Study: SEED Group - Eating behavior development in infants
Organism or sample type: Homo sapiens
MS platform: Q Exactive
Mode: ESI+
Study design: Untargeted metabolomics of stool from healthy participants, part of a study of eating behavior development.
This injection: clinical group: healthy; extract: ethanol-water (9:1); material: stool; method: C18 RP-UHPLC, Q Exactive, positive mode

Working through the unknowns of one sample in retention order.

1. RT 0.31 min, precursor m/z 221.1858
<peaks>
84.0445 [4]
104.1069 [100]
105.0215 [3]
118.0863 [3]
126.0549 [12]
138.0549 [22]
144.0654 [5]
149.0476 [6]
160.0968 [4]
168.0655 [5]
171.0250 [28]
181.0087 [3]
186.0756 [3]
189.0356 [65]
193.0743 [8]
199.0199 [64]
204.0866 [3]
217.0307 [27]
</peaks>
Best ion formula, uncertain: C10H25N2O3+. This ion alone may not settle the call. Some main peaks are unassigned, so the spectrum may be mixed.

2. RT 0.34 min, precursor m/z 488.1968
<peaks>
57.0339 [6] C3H5O+
61.0288 [5] C2H5O2+
73.0286 [6] C3H5O2+
75.0442 [43] C3H7O2+
85.0284 [24] C4H5O2+
91.0389 [11] C3H7O3+
96.0443 [33] C5H6NO+
97.0283 [24] C5H5O2+
115.0388 [5] C5H7O3+
126.0549 [24] C6H8NO2+
127.0389 [15] C6H7O3+
129.0545 [6] C6H9O3+
144.0654 [46] C6H10NO3+
145.0495 [15] C6H9O4+
162.0760 [100] C6H12NO4+
163.0600 [9] C6H11O5+
306.1176 [6] C12H20NO8+
324.1285 [22] C12H22NO9+
</peaks>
Tentatively alpha-Fucp-(1->2)-Galp-(1->3)-GlcpN, CC1OC(OC2C(OC3C(N)C(O)OC(CO)C3O)OC(CO)C(O)C2O)C(O)C(O)C1O or a related isomer (C18H33NO14, [M+H]+).
Possible structures for C18H33NO14 [M+H]+ (probability): CC1OC(OC2C(N)C(O)OC(CO)C2OC2OC(CO)C(O)C(O)C2O)C(O)C(O)C1O, p=24%; alpha-Fucp-(1->2)-Galp-(1->3)-GlcpN, CC1OC(OC2C(OC3C(N)C(O)OC(CO)C3O)OC(CO)C(O)C2O)C(O)C(O)C1O, p=14%; alpha-GalpN-(1->3)-[alpha-Fucp-(1->2)]-Galp, CC1OC(OC2C(O)OC(CO)C(O)C2OC2OC(CO)C(O)C(O)C2N)C(O)C(O)C1O, p=7%; CC1OC(C2(O)OC(CO)C(OC3OC(CO)C(O)C(O)C3O)C(O)C2N)C(O)C(O)C1O, p=7%; CC1OC(OC2C(CO)OC(O)C(N)C2OC2OC(CO)C(O)C(O)C2O)C(O)C(O)C1O, p=7%; other, p=41%

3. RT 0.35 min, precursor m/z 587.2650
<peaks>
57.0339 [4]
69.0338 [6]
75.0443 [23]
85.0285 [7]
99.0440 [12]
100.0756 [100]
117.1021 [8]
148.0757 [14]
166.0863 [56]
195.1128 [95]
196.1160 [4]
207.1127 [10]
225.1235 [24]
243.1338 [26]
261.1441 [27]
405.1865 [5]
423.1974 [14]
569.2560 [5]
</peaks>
Formula candidates: C23H43N2O15+, score 0.69. If right, neutral C23H42N2O15, [M+H]+. Under C23H43N2O15+: fragment formulas: 569.2560 C23H41N2O14+, 423.1974 C17H31N2O10+, 405.1865 C17H29N2O9+, 261.1441 C11H21N2O5+, 243.1338 C11H19N2O4+, 225.1235 C11H17N2O3+, 207.1127 C11H15N2O2+, 195.1128 C10H15N2O2+, 166.0863 C9H12NO2+, 148.0757 C9H10NO+, 117.1021 C5H13N2O+, 100.0756 C5H10NO+, 99.0440 C5H7O2+, 85.0285 C4H5O2+, 75.0443 C3H7O2+, 69.0338 C4H5O+. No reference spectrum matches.

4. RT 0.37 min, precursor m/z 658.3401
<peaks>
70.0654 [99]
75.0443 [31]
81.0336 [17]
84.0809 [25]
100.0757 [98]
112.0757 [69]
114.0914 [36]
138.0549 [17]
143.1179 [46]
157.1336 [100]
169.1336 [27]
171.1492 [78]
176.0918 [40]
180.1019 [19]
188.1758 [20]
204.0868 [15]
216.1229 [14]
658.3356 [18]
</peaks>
Fragments with one fitting formula: 171.1492 C9H19N2O+, 169.1336 C9H17N2O+, 157.1336 C8H17N2O+, 143.1179 C7H15N2O+, 138.0549 C7H8NO2+, 114.0914 C6H12NO+, 112.0757 C6H10NO+, 100.0757 C5H10NO+, 84.0809 C5H10N+, 81.0336 C5H5O+, 75.0443 C3H7O2+, 70.0654 C4H8N+. Often a marker: 84.0809 (lysine or pipecolate immonium), 70.0654 (proline immonium); isomers are possible. No confident formula. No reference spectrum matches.

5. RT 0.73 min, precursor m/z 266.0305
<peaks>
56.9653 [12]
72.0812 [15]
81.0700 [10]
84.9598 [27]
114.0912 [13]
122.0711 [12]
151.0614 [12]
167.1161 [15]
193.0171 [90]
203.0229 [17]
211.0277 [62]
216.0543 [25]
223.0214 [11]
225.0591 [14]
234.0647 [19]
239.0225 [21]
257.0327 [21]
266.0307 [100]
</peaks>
Fragments with one fitting formula: 122.0711 C6H8N3+. Formula candidates: C6H13NNaO7S+, score 0.08. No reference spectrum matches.

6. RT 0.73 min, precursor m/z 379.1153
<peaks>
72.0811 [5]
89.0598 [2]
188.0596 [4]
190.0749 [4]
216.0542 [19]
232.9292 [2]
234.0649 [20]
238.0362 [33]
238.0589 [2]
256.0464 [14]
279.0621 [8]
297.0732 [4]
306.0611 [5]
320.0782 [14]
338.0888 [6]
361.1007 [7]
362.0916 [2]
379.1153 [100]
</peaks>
Fragments with one fitting formula: 89.0598 C4H9O2+, 72.0811 C4H10N+. No confident formula. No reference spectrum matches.

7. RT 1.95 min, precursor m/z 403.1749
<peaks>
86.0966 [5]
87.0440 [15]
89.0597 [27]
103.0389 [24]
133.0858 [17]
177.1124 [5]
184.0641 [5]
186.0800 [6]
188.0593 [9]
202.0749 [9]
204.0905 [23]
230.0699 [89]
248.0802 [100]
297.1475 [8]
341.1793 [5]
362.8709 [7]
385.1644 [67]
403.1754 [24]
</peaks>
Precursor loses H2O to 385.1644. Fragments with one fitting formula: 103.0389 C4H7O3+, 89.0597 C4H9O2+, 87.0440 C4H7O2+, 86.0966 C5H12N+. Often a marker: 89.0597 (polyethylene glycol unit); isomers are possible. No confident formula. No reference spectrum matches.

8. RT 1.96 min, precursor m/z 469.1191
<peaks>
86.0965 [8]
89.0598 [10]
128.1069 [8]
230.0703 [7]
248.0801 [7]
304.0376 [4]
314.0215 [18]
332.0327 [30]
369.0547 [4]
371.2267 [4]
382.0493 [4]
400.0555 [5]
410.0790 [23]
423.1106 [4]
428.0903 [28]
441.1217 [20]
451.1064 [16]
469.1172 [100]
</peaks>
Fragments with one fitting formula: 128.1069 C7H14NO+, 89.0598 C4H9O2+, 86.0965 C5H12N+. Often a marker: 89.0598 (polyethylene glycol unit), 86.0965 (leucine or isoleucine immonium); isomers are possible. No confident formula. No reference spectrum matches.

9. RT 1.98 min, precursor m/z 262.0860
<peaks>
70.0654 [7]
86.0965 [4]
116.0706 [24]
120.0808 [22]
138.0342 [25]
148.0185 [64]
166.0292 [100]
216.0812 [7] C16H10N+
218.0970 [13] C16H12N+
230.0701 [13]
234.0919 [10] C16H12NO+
234.9517 [8]
238.0567 [9]
239.0762 [10]
244.0754 [7] C17H10NO+
244.9359 [59]
248.0807 [7]
262.0863 [73] C17H12NO2+ (precursor)
</peaks>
Best ion formula, uncertain: C17H12NO2+.

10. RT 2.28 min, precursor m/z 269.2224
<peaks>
84.9599 [4]
98.0201 [4]
100.0757 [81] C5H10NO+
105.0699 [6] C8H9+
107.0253 [4]
121.0229 [15]
130.0283 [5]
169.1336 [100] C9H17N2O+
170.1379 [4]
177.0224 [28]
186.0440 [4]
195.0330 [16]
219.0177 [5]
223.0279 [22]
241.0383 [12]
251.0228 [4]
258.9370 [4]
269.2224 [12] C15H29N2O2+ (precursor)
</peaks>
Best ion formula, uncertain: C15H29N2O2+.

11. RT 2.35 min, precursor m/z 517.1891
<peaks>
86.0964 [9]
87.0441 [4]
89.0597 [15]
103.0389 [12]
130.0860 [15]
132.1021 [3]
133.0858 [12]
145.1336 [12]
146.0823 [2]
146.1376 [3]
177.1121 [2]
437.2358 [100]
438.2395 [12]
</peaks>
Fragments with one fitting formula: 145.1336 C7H17N2O+, 103.0389 C4H7O3+, 89.0597 C4H9O2+, 86.0964 C5H12N+. Often a marker: 89.0597 (polyethylene glycol unit); isomers are possible. No confident formula. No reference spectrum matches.

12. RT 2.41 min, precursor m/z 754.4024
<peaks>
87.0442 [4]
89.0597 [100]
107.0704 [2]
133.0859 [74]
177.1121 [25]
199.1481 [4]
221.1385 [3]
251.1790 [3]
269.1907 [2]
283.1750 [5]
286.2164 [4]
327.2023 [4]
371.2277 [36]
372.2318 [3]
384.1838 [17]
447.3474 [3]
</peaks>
Fragments with one fitting formula: 89.0597 C4H9O2+. Often a marker: 89.0597 (polyethylene glycol unit); isomers are possible. No confident formula. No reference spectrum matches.

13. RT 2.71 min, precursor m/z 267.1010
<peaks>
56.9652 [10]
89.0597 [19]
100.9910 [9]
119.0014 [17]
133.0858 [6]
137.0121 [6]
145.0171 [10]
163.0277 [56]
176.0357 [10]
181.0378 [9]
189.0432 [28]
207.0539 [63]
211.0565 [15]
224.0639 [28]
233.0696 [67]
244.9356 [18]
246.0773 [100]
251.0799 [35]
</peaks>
Fragments with one fitting formula: 89.0597 C4H9O2+. Often a marker: 89.0597 (polyethylene glycol unit); isomers are possible. No confident formula. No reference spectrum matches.

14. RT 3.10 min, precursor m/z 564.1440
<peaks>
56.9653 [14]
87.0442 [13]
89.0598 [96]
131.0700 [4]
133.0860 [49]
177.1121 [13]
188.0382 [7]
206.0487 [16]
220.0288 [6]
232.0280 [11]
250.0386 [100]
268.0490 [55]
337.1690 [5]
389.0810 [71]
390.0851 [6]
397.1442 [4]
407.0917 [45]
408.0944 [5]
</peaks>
Fragments with one fitting formula: 89.0598 C4H9O2+, 87.0442 C4H7O2+. Often a marker: 89.0598 (polyethylene glycol unit); isomers are possible. No confident formula. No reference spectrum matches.

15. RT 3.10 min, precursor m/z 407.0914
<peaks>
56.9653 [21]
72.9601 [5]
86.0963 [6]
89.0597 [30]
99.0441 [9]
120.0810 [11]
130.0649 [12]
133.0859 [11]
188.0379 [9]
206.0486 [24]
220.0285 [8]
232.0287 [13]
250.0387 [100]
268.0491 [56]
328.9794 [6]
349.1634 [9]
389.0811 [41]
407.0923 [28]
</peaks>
Precursor loses H2O to 389.0811. Fragments with one fitting formula: 130.0649 C9H8N+, 120.0810 C8H10N+, 99.0441 C5H7O2+, 89.0597 C4H9O2+, 86.0963 C5H12N+. Often a marker: 89.0597 (polyethylene glycol unit); isomers are possible. No confident formula. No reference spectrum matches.

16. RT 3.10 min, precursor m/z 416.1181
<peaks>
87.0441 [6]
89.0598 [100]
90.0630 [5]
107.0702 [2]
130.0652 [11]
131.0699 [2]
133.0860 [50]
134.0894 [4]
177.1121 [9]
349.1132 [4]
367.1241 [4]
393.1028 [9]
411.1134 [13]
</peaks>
Fragments with one fitting formula: 130.0652 C9H8N+, 89.0598 C4H9O2+, 87.0441 C4H7O2+. Often a marker: 89.0598 (polyethylene glycol unit); isomers are possible. No confident formula. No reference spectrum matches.

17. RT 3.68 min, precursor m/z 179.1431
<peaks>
56.9653 [15]
81.0700 [13] C6H9+
84.9598 [9]
91.0543 [7] C7H7+
93.0699 [11] C7H9+
95.0855 [20] C7H11+
105.0699 [11] C8H9+
107.0855 [5] C8H11+
119.0855 [19] C9H11+
120.0443 [14]
121.1012 [6] C9H13+
133.1012 [13]
135.1168 [15] C10H15+
156.9743 [8]
161.1325 [41] C12H17+
174.9850 [100]
175.0271 [9]
179.1429 [41] C12H19O+ (precursor)
</peaks>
Ion formula C12H19O+; adduct and structure open.

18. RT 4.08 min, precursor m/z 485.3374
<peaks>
59.0496 [3] C3H7O+
70.0655 [1] C4H8N+
71.0496 [2] C4H7O+
73.0287 [2] C3H5O2+
81.0700 [1] C6H9+
87.0441 [3] C4H7O2+
89.0598 [12]
95.0857 [2] C7H11+
100.0757 [13] C5H10NO+
102.0676 [1]
103.0753 [4] C5H11O2+
119.0855 [1] C9H11+
133.0860 [7]
133.1014 [1]
177.1128 [2]
386.2691 [4] C24H36NO3+
469.2459 [2]
485.3378 [100] C29H45N2O4+ (precursor)
</peaks>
Best ion formula, uncertain: C29H45N2O4+.
Possible structures for C29H44N2O4 [M+H]+ (probability): CCCCCC(C)C(C)c1cc(O)c2c(c1)OC(C)(C)C1CCNC(C(=O)CN3CCOCC3)=C21, p=7%; CCCCCC(C)C(C)c1cc(O)c2c(c1)OC(C)(C)C1=C2C(C(=O)CN2CCOCC2)NCC1, p=5%; CCCCCC(C)C(C)c1cc(O)c2c(c1)OC(C)(C)C1CCN(C(=O)CN3CCOCC3)C=C21, p=5%; CCCCCC(C)C(C)c1cc(O)c2c(c1)OC(C)(C)C1CCN=C(C(=O)CN3CCOCC3)C21, p=4%; other, p=79%

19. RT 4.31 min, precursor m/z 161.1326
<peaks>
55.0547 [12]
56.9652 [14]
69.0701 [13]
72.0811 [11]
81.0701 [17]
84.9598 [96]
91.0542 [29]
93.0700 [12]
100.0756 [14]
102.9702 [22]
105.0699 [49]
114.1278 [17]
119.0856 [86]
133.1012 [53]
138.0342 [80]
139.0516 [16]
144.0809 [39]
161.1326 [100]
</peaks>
Best ion formula, uncertain: C12H17+.

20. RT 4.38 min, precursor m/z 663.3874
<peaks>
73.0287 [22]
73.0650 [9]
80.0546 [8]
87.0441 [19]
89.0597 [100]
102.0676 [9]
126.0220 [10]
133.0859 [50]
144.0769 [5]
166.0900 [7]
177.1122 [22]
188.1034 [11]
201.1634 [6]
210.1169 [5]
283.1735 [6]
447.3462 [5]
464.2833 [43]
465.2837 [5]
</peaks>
Fragments with one fitting formula: 144.0769 C5H10N3O2+, 89.0597 C4H9O2+, 87.0441 C4H7O2+, 73.0650 C4H9O+, 73.0287 C3H5O2+. Often a marker: 89.0597 (polyethylene glycol unit); isomers are possible. No confident formula. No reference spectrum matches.

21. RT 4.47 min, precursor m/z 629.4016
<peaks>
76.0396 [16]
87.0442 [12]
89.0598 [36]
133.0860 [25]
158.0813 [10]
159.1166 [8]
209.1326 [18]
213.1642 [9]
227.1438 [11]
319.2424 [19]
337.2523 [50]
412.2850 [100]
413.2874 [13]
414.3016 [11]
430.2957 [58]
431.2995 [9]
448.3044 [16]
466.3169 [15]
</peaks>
Fragments with one fitting formula: 159.1166 C12H15+, 158.0813 C7H12NO3+, 89.0598 C4H9O2+, 87.0442 C4H7O2+, 76.0396 C2H6NO2+. Often a marker: 89.0598 (polyethylene glycol unit); isomers are possible. No confident formula. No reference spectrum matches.

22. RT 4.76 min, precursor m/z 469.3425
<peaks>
81.0701 [3] C6H9+
89.0597 [5]
93.0699 [2] C7H9+
95.0854 [3] C7H11+
100.0757 [9] C5H10NO+
107.0857 [2] C8H11+
109.1013 [4] C8H13+
133.0649 [12] C9H9O+
133.0861 [3]
147.1169 [2] C11H15+
171.1385 [2] C10H19O2+
319.1155 [2]
370.2743 [8] C24H36NO2+
379.3009 [2] C27H39O+
380.3034 [2] C22H40N2O3+•
397.3089 [4] C27H41O2+
398.3155 [2]
469.3432 [100] C29H45N2O3+ (precursor)
</peaks>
Best ion formula, uncertain: C29H45N2O3+.

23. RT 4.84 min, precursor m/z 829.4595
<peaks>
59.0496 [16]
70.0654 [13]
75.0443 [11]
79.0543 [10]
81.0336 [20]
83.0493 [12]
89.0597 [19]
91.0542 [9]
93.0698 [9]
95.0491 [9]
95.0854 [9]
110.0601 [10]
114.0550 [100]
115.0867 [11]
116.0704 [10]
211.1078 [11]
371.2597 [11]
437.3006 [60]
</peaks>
Fragments with one fitting formula: 116.0704 C5H10NO2+, 115.0867 C5H11N2O+, 114.0550 C5H8NO2+, 110.0601 C6H8NO+, 95.0854 C7H11+, 95.0491 C6H7O+, 93.0698 C7H9+, 91.0542 C7H7+, 89.0597 C4H9O2+, 83.0493 C5H7O+, 81.0336 C5H5O+, 79.0543 C6H7+, 75.0443 C3H7O2+, 70.0654 C4H8N+, 59.0496 C3H7O+. Often a marker: 89.0597 (polyethylene glycol unit); isomers are possible. No confident formula. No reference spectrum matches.

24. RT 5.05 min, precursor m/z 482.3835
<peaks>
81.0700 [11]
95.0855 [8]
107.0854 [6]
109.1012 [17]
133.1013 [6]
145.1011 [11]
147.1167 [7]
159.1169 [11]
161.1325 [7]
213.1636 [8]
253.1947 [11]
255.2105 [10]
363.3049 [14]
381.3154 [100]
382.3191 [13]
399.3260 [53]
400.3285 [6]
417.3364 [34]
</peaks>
Formula candidates: C28H52NO5+, score 0.78. Under C28H52NO5+: main product ions: 417.3364 C27H45O3+, 399.3260 C27H43O2+, 381.3154 C27H41O+, 363.3049 C27H39+, 255.2105 C19H27+, 253.1947 C19H25+, 213.1636 C16H21+, 161.1325 C12H17+, 159.1169 C12H15+, 147.1167 C11H15+, 145.1011 C11H13+, 109.1012 C8H13+, 107.0854 C8H11+, 95.0855 C7H11+, 81.0700 C6H9+. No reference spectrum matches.

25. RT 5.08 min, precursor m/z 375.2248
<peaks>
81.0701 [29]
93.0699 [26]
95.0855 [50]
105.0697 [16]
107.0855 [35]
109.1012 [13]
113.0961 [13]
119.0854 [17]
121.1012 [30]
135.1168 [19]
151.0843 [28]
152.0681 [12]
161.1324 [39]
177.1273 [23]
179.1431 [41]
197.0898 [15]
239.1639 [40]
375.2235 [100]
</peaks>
Fragments with one fitting formula: 161.1324 C12H17+, 135.1168 C10H15+, 121.1012 C9H13+, 119.0854 C9H11+, 113.0961 C7H13O+, 109.1012 C8H13+, 107.0855 C8H11+, 105.0697 C8H9+, 95.0855 C7H11+, 93.0699 C7H9+, 81.0701 C6H9+. No confident formula. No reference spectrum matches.
